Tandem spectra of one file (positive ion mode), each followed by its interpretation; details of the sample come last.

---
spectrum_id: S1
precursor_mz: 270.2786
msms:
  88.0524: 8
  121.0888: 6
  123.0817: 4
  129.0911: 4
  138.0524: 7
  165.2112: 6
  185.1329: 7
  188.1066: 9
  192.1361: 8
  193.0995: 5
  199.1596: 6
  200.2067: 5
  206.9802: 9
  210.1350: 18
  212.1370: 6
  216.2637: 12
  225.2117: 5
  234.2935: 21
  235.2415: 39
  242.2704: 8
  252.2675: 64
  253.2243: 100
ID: Best ion formula, uncertain: C17H36NO+. Some main peaks are unassigned, so the spectrum may be mixed. RT 2521 s.

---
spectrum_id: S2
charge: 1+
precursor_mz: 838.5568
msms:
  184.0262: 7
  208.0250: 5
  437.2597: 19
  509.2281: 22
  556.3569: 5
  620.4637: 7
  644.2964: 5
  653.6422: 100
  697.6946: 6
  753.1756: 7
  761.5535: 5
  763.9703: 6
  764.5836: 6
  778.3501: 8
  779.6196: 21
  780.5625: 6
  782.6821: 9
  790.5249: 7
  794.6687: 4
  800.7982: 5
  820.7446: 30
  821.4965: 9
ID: Best ion formula, uncertain: C46H81NO10P+. Some main peaks are unassigned, so the spectrum may be mixed. RT 2526 s.

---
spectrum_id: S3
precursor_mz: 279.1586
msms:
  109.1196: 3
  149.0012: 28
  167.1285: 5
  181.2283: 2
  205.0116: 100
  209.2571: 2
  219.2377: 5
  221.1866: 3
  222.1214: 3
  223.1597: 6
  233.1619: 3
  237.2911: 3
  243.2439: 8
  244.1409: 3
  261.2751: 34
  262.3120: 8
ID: Composition C16H23O4+; not identified further. This scan alone may not settle the call. Some main peaks are unassigned, so the spectrum may be mixed. RT 2529 s.

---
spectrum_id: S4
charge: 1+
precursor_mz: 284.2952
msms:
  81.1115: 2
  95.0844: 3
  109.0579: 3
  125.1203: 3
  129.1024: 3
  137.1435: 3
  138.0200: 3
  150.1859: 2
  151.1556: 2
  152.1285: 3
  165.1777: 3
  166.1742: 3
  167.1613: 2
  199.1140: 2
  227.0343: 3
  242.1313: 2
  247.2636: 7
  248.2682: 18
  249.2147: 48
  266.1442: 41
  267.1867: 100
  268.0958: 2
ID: Best ion formula, uncertain: C18H38NO+. This scan alone may not settle the call. Some main peaks are unassigned, so the spectrum may be mixed. RT 2530 s.

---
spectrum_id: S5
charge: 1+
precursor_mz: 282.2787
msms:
  95.0855: 8  # C7H11+ (C11H25NO lost)
  97.1011: 13  # C7H13+ (C11H23NO lost)
  100.0757: 6  # C5H10NO+ (C13H26 lost)
  109.1012: 7  # C8H13+ (C10H23NO lost)
  111.0806: 5  # C7H11O+ (C11H25N lost)
  111.1169: 10  # C8H15+ (C10H21NO lost)
  114.0915: 11  # C6H12NO+ (C12H24 lost)
  121.1014: 7  # C9H13+ (C9H23NO lost)
  123.1170: 5  # C9H15+ (C9H21NO lost)
  125.0963: 5  # C8H13O+ (C10H23N lost)
  128.1072: 8  # C7H14NO+ (C11H22 lost)
  135.1171: 11  # C10H15+ (C8H21NO lost)
  139.1121: 5  # C9H15O+ (C9H21N lost)
  142.1230: 7  # C8H16NO+ (C10H20 lost)
  149.1328: 11  # C11H17+ (C7H19NO lost)
  156.1386: 5  # C9H18NO+ (C9H18 lost)
  163.1485: 8
  170.1542: 5  # C10H20NO+ (C8H16 lost)
  177.1641: 5
  247.2426: 36  # C18H31+ (H2O + NH3 lost)
  265.2531: 31  # C18H33O+ (NH3 lost)
  282.2796: 100  # precursor
ID: A weak lead: FA 18:1 amide, C18H35NO, [M+H]+. RT 2532 s.

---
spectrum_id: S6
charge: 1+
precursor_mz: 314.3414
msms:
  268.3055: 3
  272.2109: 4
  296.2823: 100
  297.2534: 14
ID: Composition C20H44NO+; not identified further. This scan alone may not settle the call. Some main peaks are unassigned, so the spectrum may be mixed. RT 2534 s.

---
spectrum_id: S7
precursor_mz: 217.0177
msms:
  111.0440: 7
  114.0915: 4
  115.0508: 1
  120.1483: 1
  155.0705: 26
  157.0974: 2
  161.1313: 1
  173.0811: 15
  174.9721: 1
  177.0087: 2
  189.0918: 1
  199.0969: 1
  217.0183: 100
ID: Unknown. RT 2535 s.

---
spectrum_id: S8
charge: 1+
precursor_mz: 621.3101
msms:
  215.1241: 5
  223.0192: 2
  241.1563: 9  # C10H26O4P+
  271.1801: 15
  279.0916: 7  # C11H21O4P2+
  335.1889: 19
  433.2632: 9  # C22H43O4P2+ (C11H8O3 lost)
  434.3067: 2
  453.1417: 6
  509.2628: 48
  561.4067: 2
  565.3221: 100  # C31H51O5P2+ (C2O2 lost)
  602.7300: 2
  603.5435: 5
  604.4996: 2
ID: Ion C33H51O7P2+, likely [M+H]+ of C33H50O7P2; structure open. Class: Benzene and substituted derivatives. This scan alone may not settle the call. RT 2537 s.
Possible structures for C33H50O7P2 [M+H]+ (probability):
- CC(C)(C)c1ccc(OP2OCC3(CO2)COP(=O)(Oc2ccc(C(C)(C)C)cc2C(C)(C)C)OC3)c(C(C)(C)C)c1, p=0.29
- CC(C)(C)c1ccc(OP2(=O)OCC3(CO2)COP(=O)(c2ccc(C(C)(C)C)cc2C(C)(C)C)OC3)c(C(C)(C)C)c1 (in silico), p=0.03
- none of these, p=0.68

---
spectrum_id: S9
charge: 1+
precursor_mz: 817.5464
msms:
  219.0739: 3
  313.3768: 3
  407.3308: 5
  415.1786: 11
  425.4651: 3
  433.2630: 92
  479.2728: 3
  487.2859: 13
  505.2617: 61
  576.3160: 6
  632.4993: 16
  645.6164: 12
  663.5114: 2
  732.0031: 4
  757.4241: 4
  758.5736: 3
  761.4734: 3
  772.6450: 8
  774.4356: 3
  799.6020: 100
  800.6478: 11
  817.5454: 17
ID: Best ion formula, uncertain: C48H73N4O7+. This ion alone may not settle the call. RT 2539 s.

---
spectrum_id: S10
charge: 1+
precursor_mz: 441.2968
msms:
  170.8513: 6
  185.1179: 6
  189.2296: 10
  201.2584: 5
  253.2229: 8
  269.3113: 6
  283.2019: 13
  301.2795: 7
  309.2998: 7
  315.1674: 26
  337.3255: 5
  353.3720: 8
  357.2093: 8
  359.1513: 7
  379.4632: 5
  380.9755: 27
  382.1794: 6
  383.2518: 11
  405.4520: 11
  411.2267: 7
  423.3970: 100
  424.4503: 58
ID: Best ion formula, uncertain: C26H42NaO4+. This scan alone may not settle the call. Some main peaks are unassigned, so the spectrum may be mixed. RT 2541 s.

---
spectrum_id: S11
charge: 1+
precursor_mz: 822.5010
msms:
  270.2282: 5
  325.1495: 8  # C13H25O9+
  368.1750: 30
  370.2011: 4
  382.1740: 10
  386.1990: 20
  548.3513: 3
  586.3921: 100
  588.4551: 5
  601.4645: 3
  604.3953: 46  # C35H56O8+•
  765.4796: 5  # C42H69O12+ (C2H3NO lost)
  766.5250: 31
  822.4941: 8  # precursor
ID: [M+NH4]+ of C44H68O13; best candidate, uncertain: Okadaic acid, C=C1C(O)C2OC3(CCC(C=CC(C)C4CC(C)=CC5(OC(CC(C)(O)C(=O)O)CCC5O)O4)O3)CCC2OC1C(O)CC(C)C1OC2(CCCCO2)CCC1C. This scan alone may not settle the call. RT 2548 s.
Possible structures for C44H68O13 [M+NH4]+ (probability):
- Okadaic acid, C=C1C(O)C2OC3(CCC(C=CC(C)C4CC(C)=CC5(OC(CC(C)(O)C(=O)O)CCC5O)O4)O3)CCC2OC1C(O)CC(C)C1OC2(CCCCO2)CCC1C, p=0.51
- none of these, p=0.49

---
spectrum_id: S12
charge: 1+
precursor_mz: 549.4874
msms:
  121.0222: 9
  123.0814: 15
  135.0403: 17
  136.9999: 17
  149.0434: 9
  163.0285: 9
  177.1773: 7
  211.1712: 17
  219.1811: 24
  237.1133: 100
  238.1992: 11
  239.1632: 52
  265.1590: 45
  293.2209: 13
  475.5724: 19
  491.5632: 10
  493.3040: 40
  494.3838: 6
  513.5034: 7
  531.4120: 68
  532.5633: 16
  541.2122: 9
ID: Composition C35H65O4+; not identified further. This scan alone may not settle the call. RT 2550 s.

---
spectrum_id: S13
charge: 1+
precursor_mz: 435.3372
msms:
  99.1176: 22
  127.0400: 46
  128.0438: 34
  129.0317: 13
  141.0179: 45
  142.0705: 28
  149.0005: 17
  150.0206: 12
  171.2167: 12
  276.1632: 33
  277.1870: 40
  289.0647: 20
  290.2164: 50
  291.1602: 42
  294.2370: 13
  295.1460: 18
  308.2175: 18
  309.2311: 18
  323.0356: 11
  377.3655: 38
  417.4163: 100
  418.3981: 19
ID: Small ions: 99.1176 C7H15+. RT 2551 s.

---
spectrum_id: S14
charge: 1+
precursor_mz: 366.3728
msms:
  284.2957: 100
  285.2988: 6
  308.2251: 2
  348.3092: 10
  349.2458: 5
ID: Tentative formulas, best first: C24H48NO+ 0.54. The first would be C24H47NO as [M+H]+. RT 2554 s.

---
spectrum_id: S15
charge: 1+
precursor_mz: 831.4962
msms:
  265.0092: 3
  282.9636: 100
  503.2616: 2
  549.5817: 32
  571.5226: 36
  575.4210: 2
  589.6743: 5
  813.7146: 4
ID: Likely the lipid PI 32:1 (C41H77O13P, [M+Na]+). This scan alone may not settle the call. RT 2563 s.

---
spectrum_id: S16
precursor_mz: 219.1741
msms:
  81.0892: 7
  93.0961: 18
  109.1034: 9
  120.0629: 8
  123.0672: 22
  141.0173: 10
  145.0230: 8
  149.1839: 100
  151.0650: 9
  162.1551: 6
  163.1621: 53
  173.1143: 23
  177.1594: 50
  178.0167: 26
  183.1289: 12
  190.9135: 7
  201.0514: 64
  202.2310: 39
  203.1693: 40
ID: Best ion formula, uncertain: C15H23O+. This scan alone may not settle the call. Some main peaks are unassigned, so the spectrum may be mixed. RT 2570 s.

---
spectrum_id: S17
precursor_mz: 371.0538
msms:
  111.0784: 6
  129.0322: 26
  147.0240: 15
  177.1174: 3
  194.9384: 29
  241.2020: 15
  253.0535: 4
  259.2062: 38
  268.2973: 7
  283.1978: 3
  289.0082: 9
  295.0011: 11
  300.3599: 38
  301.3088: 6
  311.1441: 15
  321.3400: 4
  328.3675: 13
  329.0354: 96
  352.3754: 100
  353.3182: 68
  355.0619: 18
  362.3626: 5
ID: Likely metal adduct ion. This scan alone may not settle the call. RT 2571 s.

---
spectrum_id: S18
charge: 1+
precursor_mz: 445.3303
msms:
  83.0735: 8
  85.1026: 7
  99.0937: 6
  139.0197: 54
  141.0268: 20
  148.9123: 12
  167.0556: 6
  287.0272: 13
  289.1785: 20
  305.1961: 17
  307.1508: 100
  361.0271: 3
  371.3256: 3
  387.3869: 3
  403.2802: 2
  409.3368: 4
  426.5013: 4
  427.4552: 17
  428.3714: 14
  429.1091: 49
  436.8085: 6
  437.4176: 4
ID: Best ion formula, uncertain: C28H45O4+. This scan alone may not settle the call. Some main peaks are unassigned, so the spectrum may be mixed. RT 2572 s.

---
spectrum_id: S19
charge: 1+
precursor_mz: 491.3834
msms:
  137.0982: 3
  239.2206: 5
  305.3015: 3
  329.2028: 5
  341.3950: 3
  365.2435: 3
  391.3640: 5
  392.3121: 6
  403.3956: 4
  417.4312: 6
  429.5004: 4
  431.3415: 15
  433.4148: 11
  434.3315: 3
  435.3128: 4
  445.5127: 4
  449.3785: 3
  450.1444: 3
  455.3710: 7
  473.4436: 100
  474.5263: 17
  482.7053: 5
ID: Best ion formula, uncertain: C29H51N2O4+. This scan alone may not settle the call. RT 2574 s.

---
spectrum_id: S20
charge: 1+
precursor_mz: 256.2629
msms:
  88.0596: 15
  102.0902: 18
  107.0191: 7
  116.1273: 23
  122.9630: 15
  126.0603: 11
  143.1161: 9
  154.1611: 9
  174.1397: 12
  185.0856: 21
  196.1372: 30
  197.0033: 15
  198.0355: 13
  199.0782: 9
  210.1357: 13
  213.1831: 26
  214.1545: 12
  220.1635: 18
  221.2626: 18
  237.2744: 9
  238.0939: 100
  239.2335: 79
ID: Best ion formula, uncertain: C16H34NO+. Some main peaks are unassigned, so the spectrum may be mixed. RT 2577 s.

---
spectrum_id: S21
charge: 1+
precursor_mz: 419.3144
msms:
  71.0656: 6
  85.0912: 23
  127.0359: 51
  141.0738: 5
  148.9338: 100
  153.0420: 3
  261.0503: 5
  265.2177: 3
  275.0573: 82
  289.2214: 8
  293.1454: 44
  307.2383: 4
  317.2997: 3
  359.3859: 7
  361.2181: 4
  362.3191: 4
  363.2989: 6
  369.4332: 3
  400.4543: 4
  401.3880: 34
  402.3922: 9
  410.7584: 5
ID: Composition C26H43O4+; not identified further. This scan alone may not settle the call. Some main peaks are unassigned, so the spectrum may be mixed. RT 2579 s.

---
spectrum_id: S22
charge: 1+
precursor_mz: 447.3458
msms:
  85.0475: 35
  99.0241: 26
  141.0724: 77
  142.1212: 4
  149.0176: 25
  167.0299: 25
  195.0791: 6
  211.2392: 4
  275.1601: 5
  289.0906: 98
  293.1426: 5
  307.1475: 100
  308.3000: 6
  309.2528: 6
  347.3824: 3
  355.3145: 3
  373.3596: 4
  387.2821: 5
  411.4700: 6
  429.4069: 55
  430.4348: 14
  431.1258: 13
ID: Best ion formula, uncertain: C28H47O4+. Some main peaks are unassigned, so the spectrum may be mixed. RT 2581 s.

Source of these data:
Source: Homo sapiens
Acquired on: LTQ Orbitrap Velos
Study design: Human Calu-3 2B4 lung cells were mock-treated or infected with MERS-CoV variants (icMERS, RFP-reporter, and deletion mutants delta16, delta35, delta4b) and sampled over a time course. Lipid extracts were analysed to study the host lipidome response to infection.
Material: Calu-3 2B4 cells
Method: lipidomics, positive mode
Treatment: MERS-CoV delta35 mutant infection
Time: 24 hours
Dataset: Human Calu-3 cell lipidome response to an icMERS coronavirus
